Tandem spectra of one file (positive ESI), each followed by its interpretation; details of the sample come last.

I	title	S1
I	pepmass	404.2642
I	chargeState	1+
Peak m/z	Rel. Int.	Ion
113.060	100	C6H9O2+
88.112	82	C5H14N+
105.070	43	C8H9+
97.065	29	C6H9O+
50.928	29
END
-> Ion formula probably C20H38NO7+. A better scan would help confirm this. (p = 0.84) The spectrum may be mixed. It comes off at 40 s. Energy setting: 30.

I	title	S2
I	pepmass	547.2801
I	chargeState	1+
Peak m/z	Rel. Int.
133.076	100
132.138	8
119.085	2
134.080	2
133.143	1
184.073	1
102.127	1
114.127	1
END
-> Candidate ion formulas, none certain: C32H39N2O6+ (88% of fragment height). Assuming C32H39N2O6+: fragments: 133.076 C8H9N2+, 132.138 C7H18NO+. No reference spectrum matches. It comes off at 41 s. Energy setting: 30.

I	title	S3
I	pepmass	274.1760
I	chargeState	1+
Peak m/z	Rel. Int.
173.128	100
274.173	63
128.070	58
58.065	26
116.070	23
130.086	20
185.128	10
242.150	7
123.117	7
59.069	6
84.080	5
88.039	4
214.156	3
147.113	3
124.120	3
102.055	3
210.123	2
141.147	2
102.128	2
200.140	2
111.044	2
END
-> Candidate ion formulas, none certain: C12H24N3O4+ (83% of fragment height). The first would be C12H23N3O4 as [M+H]+. Assuming C12H24N3O4+: fragment formulas: 242.150 C11H20N3O3+, 185.128 C9H17N2O2+, 173.128 C8H17N2O2+, 130.086 C6H12NO2+, 128.070 C6H10NO2+, 123.117 C9H15+, 116.070 C5H10NO2+, 84.080 C5H10N+, 58.065 C3H8N+. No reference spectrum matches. It comes off at 41 s. Energy setting: 30.

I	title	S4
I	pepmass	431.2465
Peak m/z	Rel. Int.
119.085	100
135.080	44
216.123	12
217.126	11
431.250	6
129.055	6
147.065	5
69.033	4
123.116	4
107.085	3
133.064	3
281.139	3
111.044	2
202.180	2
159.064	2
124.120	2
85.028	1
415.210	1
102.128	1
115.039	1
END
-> [M+H]+ of C21H35NO8, probably COC(=O)CCC(=O)OCCN1C(C)(C)CC(OC(=O)CCC(=O)OC)CC1(C)C. What was isolated is the M+1 isotope of that ion. (p = 0.73). It comes off at 41 s. Energy setting: 30.

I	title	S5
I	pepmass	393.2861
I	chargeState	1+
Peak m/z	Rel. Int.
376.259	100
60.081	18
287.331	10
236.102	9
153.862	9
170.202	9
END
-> Mass differences fit NH3 to 376.259. Candidate ion formulas, none certain: C21H37N4O3+ (66% of fragment height). The first would be C21H36N4O3 as [M+H]+. Assuming C21H37N4O3+: fragment formulas: 376.259 C21H34N3O3+, 236.102 C11H14N3O3+, 60.081 C3H10N+. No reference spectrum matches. The spectrum may be mixed. It comes off at 41 s. Energy setting: 30.

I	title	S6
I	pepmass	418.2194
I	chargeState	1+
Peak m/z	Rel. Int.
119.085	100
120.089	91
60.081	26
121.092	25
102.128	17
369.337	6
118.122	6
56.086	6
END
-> Low-mass fragments fit 119.085 C9H11+, 118.122 C6H16NO+, 102.128 C6H16N+, 60.081 C3H10N+. Candidate ion formulas, none certain: C19H36N3O3S2+ (76% of fragment height). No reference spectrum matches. The spectrum may be mixed. It comes off at 41 s. Energy setting: 30.

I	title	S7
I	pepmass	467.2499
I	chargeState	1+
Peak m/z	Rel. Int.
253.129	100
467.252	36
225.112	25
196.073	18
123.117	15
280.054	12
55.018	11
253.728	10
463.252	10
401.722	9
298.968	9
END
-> Low-mass fragments fit 123.117 C9H15+, 55.018 C3H3O+. Candidate ion formulas, none certain: C22H35N4O7+ (63% of fragment height). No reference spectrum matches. It comes off at 41 s. Energy setting: 30.

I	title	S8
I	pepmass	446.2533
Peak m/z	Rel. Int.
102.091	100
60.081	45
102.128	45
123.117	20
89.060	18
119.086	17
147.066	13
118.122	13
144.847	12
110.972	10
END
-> Low-mass fragments fit 147.066 C7H7N4+, 123.117 C9H15+, 118.122 C6H16NO+, 102.128 C6H16N+, 102.091 C5H12NO+, 60.081 C3H10N+. No confident formula. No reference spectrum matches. The spectrum may be mixed. It comes off at 41 s. Energy setting: 30.

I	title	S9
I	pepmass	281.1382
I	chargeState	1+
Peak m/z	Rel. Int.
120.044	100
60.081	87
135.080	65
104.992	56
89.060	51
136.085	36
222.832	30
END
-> Ion formula probably C15H21O5+. A better scan would help confirm this. Much of the strong signal is not assigned to this ion. It comes off at 41 s. Energy setting: 30.

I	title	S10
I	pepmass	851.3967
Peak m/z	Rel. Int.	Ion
437.193	100	C24H30NaO6+
184.073	12	C9H12O4+•
438.197	4
449.413	3
167.857	2
130.848	2
201.776	2
755.513	2
212.122	2
END
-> Ion formula probably C48H60NaO12+. (p = 0.73). It comes off at 41 s. Energy setting: 30.

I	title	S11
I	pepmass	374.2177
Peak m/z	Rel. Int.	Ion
60.081	100	C3H10N+
102.128	38	C6H16N+
357.701	18
257.166	17
73.010	17
END
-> Ion formula probably C18H32NO7+. A better scan would help confirm this. (p = 0.83). It comes off at 42 s. Energy setting: 30.

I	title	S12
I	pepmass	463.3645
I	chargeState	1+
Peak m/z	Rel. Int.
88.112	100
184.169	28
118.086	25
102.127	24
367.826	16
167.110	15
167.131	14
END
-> Low-mass fragments fit 118.086 C5H12NO2+, 102.127 C6H16N+, 88.112 C5H14N+. Candidate ion formulas, none certain: C26H47N4O3+ (69% of fragment height). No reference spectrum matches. It comes off at 42 s. Energy setting: 30.

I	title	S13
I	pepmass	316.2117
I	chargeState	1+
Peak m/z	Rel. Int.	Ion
316.212	100	C16H30NO5+ precursor
102.091	61	C5H12NO+
216.123	34	C10H18NO4+ (C6H12O lost)
123.117	23	C9H15+ (C7H15NO5 lost)
176.091	18	C7H14NO4+ (C9H16O lost)
140.143	6	C9H18N+ (C7H12O5 lost)
60.081	5	C3H10N+
62.060	5	C2H8NO+
128.106	4	C7H14NO+ (C9H16O4 lost)
159.065	4	C7H11O4+ (C9H19NO lost)
115.039	4	C5H7O3+
58.065	3	C3H8N+
184.170	2	C11H22NO+ (C5H8O4 lost)
102.128	2
202.108	2
144.065	2
133.050	2
260.150	1
81.070	1
57.070	1
217.126	1
85.065	1
216.101	1
END
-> Tentatively COC(=O)CCC(=O)OCCN1C(C)(C)CC(O)CC1(C)C (C16H29NO5, [M+H]+). Likely class: Fatty Acyls. (p = 0.60). It comes off at 42 s. Energy setting: 30.
Ranked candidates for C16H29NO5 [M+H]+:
COC(=O)CCC(=O)OCCN1C(C)(C)CC(O)CC1(C)C (0.60)
C=C(CC(=O)OC)OOCCN1C(C)(C)CC(O)CC1(C)C (0.07)
COC(=O)CCC(=O)OCCN1C(C)(C)CCC(O)C1(C)C (0.05)
not listed (0.28)

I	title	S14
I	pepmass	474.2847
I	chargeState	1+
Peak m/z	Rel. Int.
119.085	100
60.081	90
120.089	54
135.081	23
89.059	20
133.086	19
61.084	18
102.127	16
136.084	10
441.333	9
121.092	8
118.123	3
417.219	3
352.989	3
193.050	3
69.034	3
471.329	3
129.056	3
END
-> Low-mass fragments fit 135.081 C9H11O+, 133.086 C6H13O3+, 119.085 C9H11+, 102.127 C6H16N+, 89.059 C4H9O2+, 60.081 C3H10N+. Often a marker: 133.086 (polyethylene glycol unit), 89.059 (polyethylene glycol unit); isomers are possible. No confident formula. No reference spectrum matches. It comes off at 42 s. Energy setting: 30.

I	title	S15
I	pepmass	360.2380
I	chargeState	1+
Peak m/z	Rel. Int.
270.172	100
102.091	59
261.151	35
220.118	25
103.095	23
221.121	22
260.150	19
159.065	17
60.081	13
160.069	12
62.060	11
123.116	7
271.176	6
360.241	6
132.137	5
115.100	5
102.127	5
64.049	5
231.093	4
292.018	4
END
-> The ion is C18H34NO6+. A better scan would help confirm this. It comes off at 43 s. Energy setting: 30.

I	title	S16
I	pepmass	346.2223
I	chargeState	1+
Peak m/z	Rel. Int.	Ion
102.091	100	C5H12NO+
103.094	38
124.120	14
60.081	13	C3H10N+
123.117	13	C9H15+
184.169	9	C11H22NO+ (C6H10O5 lost)
247.137	9
145.049	8	C6H9O4+
246.132	7	C11H20NO5+ (C6H12O lost)
62.060	7	C2H8NO+
129.110	6
214.931	6
342.869	6
119.896	6
END
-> Ion formula probably C17H32NO6+. (p = 0.60). It comes off at 43 s. Energy setting: 30.

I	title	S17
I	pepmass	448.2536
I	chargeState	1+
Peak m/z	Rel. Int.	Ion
113.059	100	C6H9O2+
120.966	24
333.697	20
135.080	20	C9H11O+
END
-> Ion formula probably C21H38NO9+. Another ion of the same compound would help confirm this. (p = 0.83) The spectrum may be mixed. It comes off at 43 s. Energy setting: 30.

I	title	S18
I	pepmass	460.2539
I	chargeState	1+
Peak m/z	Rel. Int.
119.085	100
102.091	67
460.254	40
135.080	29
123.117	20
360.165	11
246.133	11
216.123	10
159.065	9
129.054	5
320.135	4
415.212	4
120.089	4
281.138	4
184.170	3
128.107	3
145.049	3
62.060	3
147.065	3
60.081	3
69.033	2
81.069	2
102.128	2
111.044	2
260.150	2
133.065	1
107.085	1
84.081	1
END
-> Candidate ion formulas, none certain: C22H38NO9+ (90% of fragment height). Assuming C22H38NO9+: main product ions: 360.165 C16H26NO8+, 246.133 C11H20NO5+, 216.123 C10H18NO4+, 159.065 C7H11O4+, 135.080 C9H11O+, 129.054 C6H9O3+, 123.117 C9H15+, 119.085 C9H11+. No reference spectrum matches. The spectrum may be mixed. It comes off at 44 s. Energy setting: 30.

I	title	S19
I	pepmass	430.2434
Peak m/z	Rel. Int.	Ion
216.123	100	C10H18NO4+
123.117	25	C9H15+
430.244	23	C21H36NO8+ precursor
159.066	7	C7H11O4+ (*CCOC(=O)CCC(=O)OC)
176.091	6	C7H14NO4+
242.139	5
115.039	5	C5H7O3+ (*C(=O)CCC(=O)OC)
60.081	3
298.201	2
267.060	2
147.116	2
393.227	1
217.127	1
102.092	1
68.044	1
169.201	1
216.102	1
END
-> [M+H]+ of C21H35NO8, probably COC(=O)CCC(=O)OCCN1C(C)(C)CC(OC(=O)CCC(=O)OC)CC1(C)C. Likely class: Carboxylic acids and derivatives. (p = 0.77). It comes off at 44 s. Energy setting: 30.
Ranked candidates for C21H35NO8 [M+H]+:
COC(=O)CCC(=O)OCCN1C(C)(C)CC(OC(=O)CCC(=O)OC)CC1(C)C (0.77)
not listed (0.23)

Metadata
Organism: Caenorhabditis elegans
Instrument: Thermo Orbitrap ID-X Tribrid
Method: positive mode lipidomics, C18
Genotype: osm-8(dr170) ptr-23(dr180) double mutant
Material: whole worms (day 1 adults)
Medium: NGM plates with OP50, 51 mM NaCl
Time: day 1 adult
Run details: sample source: C.Elegans tissue
Dataset: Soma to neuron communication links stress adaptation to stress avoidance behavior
